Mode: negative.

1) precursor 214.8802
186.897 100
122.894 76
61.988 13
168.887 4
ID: Likely inorganic or metal-containing ion. Eluted at 7.2 min. Energy setting: 30.

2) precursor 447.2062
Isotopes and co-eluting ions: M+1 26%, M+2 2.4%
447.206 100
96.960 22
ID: Best ion formula, uncertain: C21H35O8S-. Eluted at 7.7 min. Energy setting: 30.

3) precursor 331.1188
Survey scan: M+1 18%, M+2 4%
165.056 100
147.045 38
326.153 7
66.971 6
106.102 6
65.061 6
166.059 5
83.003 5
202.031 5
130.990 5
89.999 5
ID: Best ion formula, uncertain: C18H19O6-. Eluted at 7.0 min. Energy setting: 30.

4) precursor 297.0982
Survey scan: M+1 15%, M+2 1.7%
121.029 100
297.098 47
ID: C14H17O7-; most likely C14H18O7 as [M-H]-. No structure assigned. Eluted at 7.7 min. Energy setting: 30.
Ranked candidates for C14H18O7 [M-H]-: 0.49 4-[2-[2-(2-hydroxyethoxy)ethoxy]ethoxycarbonyl]benzoic acid, O=C(O)c1ccc(C(=O)OCCOCCOCCO)cc1; 0.12 3-[2-[2-(2-hydroxyethoxy)ethoxy]ethoxycarbonyl]benzoic acid, O=C(O)c1cccc(C(=O)OCCOCCOCCO)c1; 0.39 not listed

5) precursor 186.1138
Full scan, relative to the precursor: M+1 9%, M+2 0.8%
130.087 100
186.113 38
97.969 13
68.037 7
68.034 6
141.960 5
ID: C9H16NO3-; most likely C9H17NO3 as [M-H]-. No structure assigned. This scan alone may not settle the call. Eluted at 7.7 min. Energy setting: 30.

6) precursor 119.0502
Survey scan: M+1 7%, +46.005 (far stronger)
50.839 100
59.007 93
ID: Best ion formula, uncertain: C8H7O-. This scan alone may not settle the call. Much of the strong signal is not assigned to this ion. Eluted at 7.0 min. Energy setting: 30.

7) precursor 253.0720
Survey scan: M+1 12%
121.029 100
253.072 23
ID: Best ion formula, uncertain: C12H13O6-. Eluted at 7.2 min. Energy setting: 30.
Ranked candidates for C12H14O6 [M-H]-: 0.14 [(2R,3S,4S)-3,4,5-trihydroxyoxolan-2-yl]methyl benzoate, O=C(OCC1OC(O)C(O)C1O)c1ccccc1; 0.04 O=Cc1ccc(OC2OC(CO)C(O)C2O)cc1; 0.04 O=C(OC1C(O)OC(CO)C1O)c1ccccc1; 0.78 not listed

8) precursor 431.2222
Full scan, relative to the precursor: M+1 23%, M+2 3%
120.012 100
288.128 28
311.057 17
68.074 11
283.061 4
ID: Candidate ion formulas, none certain: C20H35N2O6S- 0.35. Eluted at 7.2 min. Energy setting: 30.

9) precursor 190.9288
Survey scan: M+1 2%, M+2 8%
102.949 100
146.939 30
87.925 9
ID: Likely inorganic or metal-containing ion. Eluted at 7.4 min. Energy setting: 30.

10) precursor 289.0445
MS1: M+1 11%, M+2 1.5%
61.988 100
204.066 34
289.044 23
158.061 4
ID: Best ion formula, uncertain: C11H10N2NaO6-. This ion alone may not settle the call. Eluted at 7.5 min. Energy setting: 30.

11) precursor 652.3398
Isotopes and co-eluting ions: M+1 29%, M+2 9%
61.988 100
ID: Candidate ion formulas, none certain: C39H46N3O6- 0.40. Eluted at 7.2 min. Energy setting: 30.

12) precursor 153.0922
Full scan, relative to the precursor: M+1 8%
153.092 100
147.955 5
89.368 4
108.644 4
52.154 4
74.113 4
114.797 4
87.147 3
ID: The ion is C9H13O2-. This scan alone may not settle the call. Eluted at 7.5 min. Energy setting: 30.

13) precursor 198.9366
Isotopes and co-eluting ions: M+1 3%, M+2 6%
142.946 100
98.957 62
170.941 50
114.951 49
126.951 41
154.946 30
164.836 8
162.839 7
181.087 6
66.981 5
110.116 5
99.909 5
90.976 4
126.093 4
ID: Likely inorganic or metal-containing ion. Eluted at 7.6 min. Energy setting: 30.

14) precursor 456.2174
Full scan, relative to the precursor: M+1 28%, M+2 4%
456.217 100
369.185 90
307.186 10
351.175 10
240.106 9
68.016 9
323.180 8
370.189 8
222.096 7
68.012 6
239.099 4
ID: Candidate ion formulas, none certain: C21H34N3O6S- 0.16. Eluted at 7.0 min. Energy setting: 30.

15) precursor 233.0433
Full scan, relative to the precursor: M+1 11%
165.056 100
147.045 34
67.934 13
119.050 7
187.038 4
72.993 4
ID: C10H10NaO5-; most likely C10H12O5 as [M+Na-2H]-. No structure assigned. This ion alone may not settle the call. Eluted at 7.0 min. Energy setting: 30.

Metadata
Instrument: Thermo Scientific Q Exactive Plus
